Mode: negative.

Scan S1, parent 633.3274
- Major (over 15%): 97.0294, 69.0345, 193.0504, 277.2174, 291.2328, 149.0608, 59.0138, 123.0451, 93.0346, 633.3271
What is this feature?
Fragments: 291.2328 C19H31O2-, 277.2174 C18H29O2-, 193.0504 C10H9O4-, 149.0608 C9H9O2-, 97.0294 C5H5O2-, 69.0345 C4H5O-. Best ion formula, uncertain: C34H49O11-. CE 27.5.

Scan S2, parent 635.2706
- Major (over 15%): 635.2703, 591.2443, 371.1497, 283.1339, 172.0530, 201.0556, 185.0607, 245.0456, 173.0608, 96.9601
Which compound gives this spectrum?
Main product ions: 591.2443 C30H39O12-, 371.1497 C21H23O6-, 283.1339 C18H19O3-, 201.0556 C12H9O3-. Best ion formula, uncertain: C32H43O13-. CE 27.5.

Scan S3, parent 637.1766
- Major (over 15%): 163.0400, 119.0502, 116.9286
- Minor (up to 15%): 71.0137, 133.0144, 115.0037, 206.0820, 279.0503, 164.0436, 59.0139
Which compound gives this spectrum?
Low-mass fragments fit 115.0037 C4H3O4-, 71.0137 C3H3O2-. No formula scored well. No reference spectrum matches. CE 27.5.

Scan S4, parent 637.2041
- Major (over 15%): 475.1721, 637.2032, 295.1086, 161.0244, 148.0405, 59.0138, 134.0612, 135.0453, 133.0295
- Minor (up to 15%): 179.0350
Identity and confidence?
Low-mass fragments fit 59.0138 C2H3O2-. Tentative formulas, best first: C32H33N2O12- (score 0.38, explains 94%). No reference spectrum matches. CE 27.5.

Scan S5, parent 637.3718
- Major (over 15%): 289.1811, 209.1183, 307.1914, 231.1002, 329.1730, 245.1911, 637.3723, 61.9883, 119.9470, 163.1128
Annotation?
Low-mass fragments fit 163.1128 C11H15O-. No formula scored well. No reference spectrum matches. CE 27.5.

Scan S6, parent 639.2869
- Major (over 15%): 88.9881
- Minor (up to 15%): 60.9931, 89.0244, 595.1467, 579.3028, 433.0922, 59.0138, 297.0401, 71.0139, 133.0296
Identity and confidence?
Main product ions: 89.0244 C3H5O3-, 88.9881 C2HO4-, 60.9931 CHO3-, 59.0138 C2H3O2-. Best ion formula, uncertain: C28H47O16-. CE 27.5.

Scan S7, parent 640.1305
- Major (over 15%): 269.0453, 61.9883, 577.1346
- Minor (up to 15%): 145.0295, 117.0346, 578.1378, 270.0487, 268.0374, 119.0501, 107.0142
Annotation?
Tentative formulas, best first: C30H26NO15- (score 0.86, explains 95%). Assuming C30H26NO15-: fragment formulas: 269.0453 C15H9O5-, 145.0295 C9H5O2-, 117.0346 C8H5O-. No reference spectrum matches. CE 27.5.

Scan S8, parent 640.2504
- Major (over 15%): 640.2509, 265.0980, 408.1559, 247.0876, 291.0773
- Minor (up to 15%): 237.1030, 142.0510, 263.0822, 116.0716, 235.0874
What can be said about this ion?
Low-mass fragments fit 142.0510 C6H8NO3-, 116.0716 C5H10NO2-. No formula scored well. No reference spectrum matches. CE 27.5.

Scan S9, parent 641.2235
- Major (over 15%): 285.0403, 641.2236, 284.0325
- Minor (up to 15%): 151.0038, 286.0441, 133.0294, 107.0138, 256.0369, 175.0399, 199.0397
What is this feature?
Assigned ions: 285.0403 C15H9O6-, 133.0294 C8H5O2-. Best ion formula, uncertain: C33H37O13-. CE 27.5.

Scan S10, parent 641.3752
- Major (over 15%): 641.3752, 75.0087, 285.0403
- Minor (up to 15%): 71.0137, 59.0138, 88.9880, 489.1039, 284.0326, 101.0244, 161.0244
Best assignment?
Peaks explained: 285.0403 C15H9O6-, 75.0087 C2H3O3-, 71.0137 C3H3O2-, 59.0138 C2H3O2-. Best ion formula, uncertain: C30H57O14-. CE 27.5.

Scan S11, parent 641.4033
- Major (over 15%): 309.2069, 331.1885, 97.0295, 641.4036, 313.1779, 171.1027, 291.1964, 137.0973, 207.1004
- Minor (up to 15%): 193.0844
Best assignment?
Low-mass fragments fit 171.1027 C9H15O3-, 137.0973 C9H13O-, 97.0295 C5H5O2-. No formula scored well. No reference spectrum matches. CE 27.5.

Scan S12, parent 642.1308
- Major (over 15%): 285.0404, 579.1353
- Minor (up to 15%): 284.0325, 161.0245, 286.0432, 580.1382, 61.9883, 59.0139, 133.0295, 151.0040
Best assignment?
Tentative formulas, best first: C26H28NO18- (score 0.89, explains 88%). If right, neutral C26H29NO18, [M-H]-. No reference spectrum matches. CE 27.5.

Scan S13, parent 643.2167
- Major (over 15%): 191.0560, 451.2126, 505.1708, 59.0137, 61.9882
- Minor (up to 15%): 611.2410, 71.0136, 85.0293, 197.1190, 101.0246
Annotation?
Main product ions: 505.1708 C19H34ClO13-, 191.0560 C7H11O6-, 59.0137 C2H3O2-. Best ion formula, uncertain: C30H40ClO13-. CE 27.5.

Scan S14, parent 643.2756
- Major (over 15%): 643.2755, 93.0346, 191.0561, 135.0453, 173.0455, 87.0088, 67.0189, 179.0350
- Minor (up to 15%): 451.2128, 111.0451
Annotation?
Best ion formula, uncertain: C34H43O12-. CE 27.5.

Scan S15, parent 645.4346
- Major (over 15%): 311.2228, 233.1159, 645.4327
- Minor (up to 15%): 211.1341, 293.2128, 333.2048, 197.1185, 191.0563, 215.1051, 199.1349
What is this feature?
No formula scored well. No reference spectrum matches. CE 27.5.

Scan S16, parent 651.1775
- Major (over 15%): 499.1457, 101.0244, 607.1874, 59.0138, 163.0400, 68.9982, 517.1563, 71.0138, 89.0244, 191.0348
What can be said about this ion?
Precursor loses CO2 to 607.1874. Low-mass fragments fit 101.0244 C4H5O3-, 89.0244 C3H5O3-, 71.0138 C3H3O2-, 59.0138 C2H3O2-. Possible markers: 89.0244 (lactate). No formula scored well. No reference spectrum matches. CE 27.5.

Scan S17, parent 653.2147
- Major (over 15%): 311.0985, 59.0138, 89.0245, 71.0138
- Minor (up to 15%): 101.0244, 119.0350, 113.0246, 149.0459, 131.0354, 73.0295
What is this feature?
Low-mass fragments fit 119.0350 C4H7O4-, 113.0246 C5H5O3-, 101.0244 C4H5O3-, 89.0245 C3H5O3-, 71.0138 C3H3O2-, 59.0138 C2H3O2-. Possible markers: 89.0245 (lactate). No formula scored well. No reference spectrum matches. CE 27.5.

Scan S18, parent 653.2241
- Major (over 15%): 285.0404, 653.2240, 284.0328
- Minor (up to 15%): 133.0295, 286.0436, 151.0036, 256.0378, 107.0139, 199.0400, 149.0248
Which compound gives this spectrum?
Tentative formulas, best first: C34H37O13- (score 0.87, explains 97%). If right, neutral C34H38O13, [M-H]-. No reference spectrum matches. CE 27.5.

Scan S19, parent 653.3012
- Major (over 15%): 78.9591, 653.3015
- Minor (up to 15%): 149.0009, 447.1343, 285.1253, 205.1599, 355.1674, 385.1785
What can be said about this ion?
Fragments: 149.0009 C4H6O4P-, 78.9591 O3P-. Best ion formula, uncertain: C33H51O9P2-. CE 27.5.

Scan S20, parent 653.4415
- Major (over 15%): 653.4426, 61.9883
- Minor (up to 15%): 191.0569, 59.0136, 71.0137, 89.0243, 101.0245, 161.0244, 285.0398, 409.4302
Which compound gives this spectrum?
Low-mass fragments fit 101.0245 C4H5O3-, 89.0243 C3H5O3-, 71.0137 C3H3O2-, 59.0136 C2H3O2-. Possible markers: 89.0243 (lactate). No formula scored well. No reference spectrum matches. CE 27.5.

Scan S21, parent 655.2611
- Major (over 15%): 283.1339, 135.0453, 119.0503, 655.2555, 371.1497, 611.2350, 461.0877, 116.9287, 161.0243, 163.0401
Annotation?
Tentative formulas, best first: C31H43O15- (score 0.89, explains 82%). Assuming C31H43O15-: main product ions: 371.1497 C21H23O6-, 283.1339 C18H19O3-, 135.0453 C8H7O2-, 119.0503 C8H7O-. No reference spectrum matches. CE 27.5.

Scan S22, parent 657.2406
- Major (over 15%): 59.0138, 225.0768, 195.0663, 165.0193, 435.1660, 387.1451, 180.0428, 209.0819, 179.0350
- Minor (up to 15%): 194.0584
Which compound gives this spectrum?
Fragment formulas: 225.0768 C11H13O5-, 195.0663 C10H11O4-, 59.0138 C2H3O2-. Tentatively COc1cc(C=CCO)cc(OC)c1OC(CO)C(O)c1cc(OC)c(OC2OC(CO)C(O)C(O)C2O)c(OC)c1 or a related isomer (C28H38O14, [M+CH3COO]-). CE 27.5.
Chance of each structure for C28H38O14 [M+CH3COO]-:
  COc1cc(C=CCO)cc(OC)c1OC(CO)C(O)c1cc(OC)c(OC2OC(CO)C(O)C(O)C2O)c(OC)c1, p=20%
  not listed, p=80%

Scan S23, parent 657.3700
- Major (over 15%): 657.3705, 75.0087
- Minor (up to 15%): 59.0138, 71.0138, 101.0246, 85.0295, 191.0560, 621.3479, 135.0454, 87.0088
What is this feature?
Low-mass fragments fit 101.0246 C4H5O3-, 87.0088 C3H3O3-, 85.0295 C4H5O2-, 75.0087 C2H3O3-, 71.0138 C3H3O2-, 59.0138 C2H3O2-. No formula scored well. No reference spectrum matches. CE 27.5.

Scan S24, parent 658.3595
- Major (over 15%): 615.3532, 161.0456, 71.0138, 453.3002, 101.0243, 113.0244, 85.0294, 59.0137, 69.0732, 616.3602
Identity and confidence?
Assigned ions: 615.3532 C35H51O9-, 161.0456 C6H9O5-, 113.0244 C5H5O3-, 101.0243 C4H5O3-, 85.0294 C4H5O2-, 71.0138 C3H3O2-. Best ion formula, uncertain: C36H52NO10-. CE 27.5.

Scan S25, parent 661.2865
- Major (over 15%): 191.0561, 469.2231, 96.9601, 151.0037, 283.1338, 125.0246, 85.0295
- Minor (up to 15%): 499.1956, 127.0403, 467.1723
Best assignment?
Low-mass fragments fit 127.0403 C6H7O3-, 125.0246 C6H5O3-, 85.0295 C4H5O2-. No formula scored well. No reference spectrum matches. CE 27.5.

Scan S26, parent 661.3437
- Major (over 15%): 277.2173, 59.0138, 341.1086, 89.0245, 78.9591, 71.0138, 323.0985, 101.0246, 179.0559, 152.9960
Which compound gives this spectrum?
Fragment formulas: 341.1086 C12H21O11-, 323.0985 C12H19O10-, 277.2173 C18H29O2-, 89.0245 C3H5O3-, 71.0138 C3H3O2-, 59.0138 C2H3O2-. C32H53O14-; most likely C30H50O12 as [M+CH3COO]-. No structure assigned. CE 27.5.
Chance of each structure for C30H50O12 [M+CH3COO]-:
  CCC=CCC=CCC=CCCCCCCCC(=O)OCC1OC(OC2(CO)OC(CO)C(O)C2O)C(O)C(O)C1O, p=20%
  CCC=CCC=CCC=CCCCCCCCC(=O)OCC1OC(OC2OC(CO)C(O)C(O)C2O)C(O)C(O)C1O (in silico), p=4%
  CCC=CCC=CCC=CCCCCCCCC(=O)OCC1(OC2OC(CO)C(O)C(O)C2O)OC(CO)C(O)C1O, p=3%
  not listed, p=73%

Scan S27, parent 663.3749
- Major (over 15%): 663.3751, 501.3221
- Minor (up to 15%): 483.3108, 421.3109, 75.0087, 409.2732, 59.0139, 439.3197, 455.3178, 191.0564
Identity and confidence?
Precursor loses C6H10O5 to 501.3221. Peaks explained: 501.3221 C30H45O6-, 455.3178 C29H43O4-, 421.3109 C29H41O2-, 191.0564 C7H11O6-, 75.0087 C2H3O3-, 59.0139 C2H3O2-. Tentatively CC1(C)CCC2(C(=O)OC3OC(CO)C(O)C(O)C3O)CCC3(C)C(=CCC4C5(C)CC(O)C(O)C(C)(C(=O)O)C5CCC43C)C2C1 or a related isomer (C36H56O11, [M-H]-). CE 27.5.

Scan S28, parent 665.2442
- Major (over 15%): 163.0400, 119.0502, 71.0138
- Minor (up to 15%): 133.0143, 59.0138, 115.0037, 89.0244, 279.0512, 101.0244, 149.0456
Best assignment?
Main product ions: 163.0400 C9H7O3-, 133.0143 C4H5O5-, 119.0502 C8H7O-, 115.0037 C4H3O4-, 71.0138 C3H3O2-, 59.0138 C2H3O2-. C32H41O15-; most likely C32H42O15 as [M-H]-. No structure assigned. CE 27.5.

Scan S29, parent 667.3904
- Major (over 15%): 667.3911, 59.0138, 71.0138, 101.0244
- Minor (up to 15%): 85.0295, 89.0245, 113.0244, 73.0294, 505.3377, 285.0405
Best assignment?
Precursor loses C6H10O5 to 505.3377. Fragment formulas: 71.0138 C3H3O2-, 59.0138 C2H3O2-. Best ion formula, uncertain: C32H59O14-. CE 27.5.

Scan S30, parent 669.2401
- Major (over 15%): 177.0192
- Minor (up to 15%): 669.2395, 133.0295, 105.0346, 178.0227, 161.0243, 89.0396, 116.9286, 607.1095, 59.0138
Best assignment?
Assigned ions: 177.0192 C9H5O4-, 133.0295 C8H5O2-. Best ion formula, uncertain: C31H41O16-. CE 27.5.

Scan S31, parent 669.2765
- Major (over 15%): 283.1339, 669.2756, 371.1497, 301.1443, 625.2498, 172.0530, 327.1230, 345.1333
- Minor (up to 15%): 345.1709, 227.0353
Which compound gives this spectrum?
Precursor loses C12H20O10 to 345.1709. Main product ions: 371.1497 C21H23O6-, 301.1443 C18H21O4-, 283.1339 C18H19O3-. C32H45O15-; most likely C32H46O15 as [M-H]-. No structure assigned. CE 27.5.

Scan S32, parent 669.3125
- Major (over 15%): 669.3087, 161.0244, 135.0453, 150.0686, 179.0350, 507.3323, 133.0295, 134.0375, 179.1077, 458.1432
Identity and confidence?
Tentative formulas, best first: C33H49O14- (score 0.89, explains 94%). If right, neutral C33H50O14, [M-H]-. Assuming C33H49O14-: peaks explained: 507.3323 C29H47O7-, 179.1077 C11H15O2-, 179.0350 C9H7O4-, 161.0244 C9H5O3-, 135.0453 C8H7O2-, 133.0295 C8H5O2-. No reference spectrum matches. CE 27.5.

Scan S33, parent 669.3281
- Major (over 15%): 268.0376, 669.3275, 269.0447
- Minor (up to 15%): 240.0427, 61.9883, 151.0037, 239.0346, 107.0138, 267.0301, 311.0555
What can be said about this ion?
C37H49O11-; most likely C37H50O11 as [M-H]-. No structure assigned. CE 27.5.

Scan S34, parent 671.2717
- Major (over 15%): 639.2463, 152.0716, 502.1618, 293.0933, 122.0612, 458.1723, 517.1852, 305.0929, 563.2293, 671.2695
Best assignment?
Precursor loses CH4O to 639.2463. Low-mass fragments fit 152.0716 C8H10NO2-, 122.0612 C7H8NO-. No formula scored well. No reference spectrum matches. CE 27.5.
